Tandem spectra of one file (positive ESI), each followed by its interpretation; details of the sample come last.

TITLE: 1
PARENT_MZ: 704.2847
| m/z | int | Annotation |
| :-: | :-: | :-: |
| 403.1907 | 1.000 |  |
| 704.2844 | 0.830 | C40H43NNaO9+ precursor |
| 324.0841 | 0.471 |  |
| 404.1938 | 0.235 |  |
| 325.0880 | 0.158 |  |
| 201.0540 | 0.112 |  |
| 225.1230 | 0.093 | C14H18NaO+ |
| 183.1187 | 0.079 |  |
| 406.2031 | 0.071 |  |
| 629.4009 | 0.065 |  |
| 658.7267 | 0.061 |  |
| 380.0641 | 0.057 |  |
| 702.0179 | 0.055 |  |
| 684.7133 | 0.051 |  |
| 351.2589 | 0.049 |  |
| 354.1391 | 0.047 |  |
| 684.4927 | 0.047 |  |
| 135.1215 | 0.045 |  |
-> Ion C40H43NNaO9+, likely [M+Na]+ of C40H43NO9; structure open. Another ion of the same compound would help confirm this. RT = 10.7 min

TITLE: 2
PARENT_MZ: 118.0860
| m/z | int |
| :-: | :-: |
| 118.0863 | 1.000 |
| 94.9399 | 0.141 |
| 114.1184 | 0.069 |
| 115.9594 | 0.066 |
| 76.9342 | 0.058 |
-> Tentative composition C5H12NO2+. RT = 10.5 min

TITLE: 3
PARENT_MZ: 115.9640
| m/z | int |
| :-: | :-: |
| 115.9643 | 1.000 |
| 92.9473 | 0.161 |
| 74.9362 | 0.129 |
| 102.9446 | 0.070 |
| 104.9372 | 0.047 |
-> Reads as nickel adduct ion (NiC2H4NO+). RT = 10.5 min

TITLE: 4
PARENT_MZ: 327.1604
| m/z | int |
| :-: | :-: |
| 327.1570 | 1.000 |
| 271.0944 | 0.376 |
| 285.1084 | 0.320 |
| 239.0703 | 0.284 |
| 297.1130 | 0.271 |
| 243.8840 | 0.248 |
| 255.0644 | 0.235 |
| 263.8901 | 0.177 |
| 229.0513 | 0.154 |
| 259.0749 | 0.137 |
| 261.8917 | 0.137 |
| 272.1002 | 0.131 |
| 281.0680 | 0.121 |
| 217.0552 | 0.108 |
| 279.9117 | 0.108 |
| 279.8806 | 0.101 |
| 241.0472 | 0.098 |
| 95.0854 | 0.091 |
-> Tentative composition C20H23O4+. RT = 10.7 min

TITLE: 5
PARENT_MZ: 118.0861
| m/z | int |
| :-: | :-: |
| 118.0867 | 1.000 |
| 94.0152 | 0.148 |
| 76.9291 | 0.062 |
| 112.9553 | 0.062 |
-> Tentative composition C5H12NO2+. RT = 10.6 min

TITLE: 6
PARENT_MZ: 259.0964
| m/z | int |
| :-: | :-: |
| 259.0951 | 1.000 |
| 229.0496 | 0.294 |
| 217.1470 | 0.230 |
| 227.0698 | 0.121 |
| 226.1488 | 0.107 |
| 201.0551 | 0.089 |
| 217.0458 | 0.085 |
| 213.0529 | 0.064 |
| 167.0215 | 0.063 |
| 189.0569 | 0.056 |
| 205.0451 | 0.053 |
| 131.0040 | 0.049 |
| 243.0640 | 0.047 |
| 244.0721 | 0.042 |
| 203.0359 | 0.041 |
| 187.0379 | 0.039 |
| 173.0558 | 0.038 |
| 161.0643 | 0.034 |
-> [M+H]+ of C15H14O4; a weak lead is Xanthoxyletin, COc1c2c(cc3oc(=O)ccc13)OC(C)(C)C=C2 or something close to it. RT = 10.4 min

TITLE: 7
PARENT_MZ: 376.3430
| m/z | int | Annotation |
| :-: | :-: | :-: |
| 341.3046 | 1.000 | C21H41O3+ (H2O + NH3 lost) |
| 359.3154 | 0.878 | C21H43O4+ (NH3 lost) |
| 267.2678 | 0.389 | C18H35O+ |
| 359.2394 | 0.257 |  |
| 285.2849 | 0.203 |  |
| 83.0864 | 0.158 | C6H11+ |
| 112.0293 | 0.145 |  |
| 342.3085 | 0.141 |  |
| 365.2561 | 0.138 |  |
| 89.0573 | 0.122 |  |
| 123.1189 | 0.119 |  |
| 331.3276 | 0.113 |  |
| 335.1017 | 0.109 |  |
| 286.1677 | 0.106 |  |
| 143.9502 | 0.103 |  |
| 213.0548 | 0.100 |  |
| 360.2460 | 0.100 |  |
| 360.3100 | 0.100 | C20H42NO4+ (CH4 lost) |
-> A weak lead: MG 18:0, C21H42O4, [M+NH4]+. RT = 10.4 min

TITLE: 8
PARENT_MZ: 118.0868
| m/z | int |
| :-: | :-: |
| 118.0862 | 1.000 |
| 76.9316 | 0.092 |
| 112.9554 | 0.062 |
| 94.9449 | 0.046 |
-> Tentative composition C5H12NO2+. This scan alone may not settle the call. RT = 10.3 min

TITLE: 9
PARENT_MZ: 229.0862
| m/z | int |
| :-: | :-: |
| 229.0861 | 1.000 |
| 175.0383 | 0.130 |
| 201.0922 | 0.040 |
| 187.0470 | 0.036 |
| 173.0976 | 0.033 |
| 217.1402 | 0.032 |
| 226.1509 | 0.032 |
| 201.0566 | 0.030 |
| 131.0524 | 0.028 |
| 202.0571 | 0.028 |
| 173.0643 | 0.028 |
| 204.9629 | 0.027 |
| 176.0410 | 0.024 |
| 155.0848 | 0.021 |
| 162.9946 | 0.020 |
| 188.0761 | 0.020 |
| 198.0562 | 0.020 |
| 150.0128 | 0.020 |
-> Composition C14H13O3+; not identified further. RT = 10.4 min

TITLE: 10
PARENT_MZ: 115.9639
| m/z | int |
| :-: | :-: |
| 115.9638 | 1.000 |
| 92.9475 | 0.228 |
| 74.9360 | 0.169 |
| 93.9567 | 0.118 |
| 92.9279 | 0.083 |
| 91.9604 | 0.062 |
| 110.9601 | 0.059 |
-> Reads as inorganic or metal-containing ion. This scan alone may not settle the call. RT = 10.6 min

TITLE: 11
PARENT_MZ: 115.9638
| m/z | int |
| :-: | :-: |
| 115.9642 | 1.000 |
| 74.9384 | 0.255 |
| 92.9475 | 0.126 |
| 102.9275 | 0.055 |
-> Reads as inorganic or metal-containing ion. This scan alone may not settle the call. RT = 10.6 min

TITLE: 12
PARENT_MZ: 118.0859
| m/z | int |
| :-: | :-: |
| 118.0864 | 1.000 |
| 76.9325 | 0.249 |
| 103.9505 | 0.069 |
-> Composition C5H12NO2+; not identified further. This scan alone may not settle the call. RT = 10.7 min

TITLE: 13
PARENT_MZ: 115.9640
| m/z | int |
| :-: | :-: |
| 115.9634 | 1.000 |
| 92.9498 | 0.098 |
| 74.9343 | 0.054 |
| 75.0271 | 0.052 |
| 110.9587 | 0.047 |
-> Reads as inorganic or metal-containing ion. This scan alone may not settle the call. RT = 10.5 min

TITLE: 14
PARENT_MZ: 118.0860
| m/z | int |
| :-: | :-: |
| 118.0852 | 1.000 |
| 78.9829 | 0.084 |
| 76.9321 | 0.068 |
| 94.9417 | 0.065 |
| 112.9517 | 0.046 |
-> Tentative composition C5H12NO2+. RT = 10.6 min

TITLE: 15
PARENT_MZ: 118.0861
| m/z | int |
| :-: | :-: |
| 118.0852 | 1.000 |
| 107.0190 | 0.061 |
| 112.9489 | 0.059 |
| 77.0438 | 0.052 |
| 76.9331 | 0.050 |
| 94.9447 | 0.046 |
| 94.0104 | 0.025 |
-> Tentative composition C5H12NO2+. This scan alone may not settle the call. RT = 10.6 min

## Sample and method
Source: Citrus sinensis
Mass spectrometer: maXis 4G
Preparation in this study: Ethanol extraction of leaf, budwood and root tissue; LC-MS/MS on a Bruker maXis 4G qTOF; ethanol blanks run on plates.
Disease rating: 1
Health: Survivor
Extract: ethanol
Genotype: rootstock Swingle
Setting: orchard grove
Strain: Hamlin scion
Material: Roots
Project: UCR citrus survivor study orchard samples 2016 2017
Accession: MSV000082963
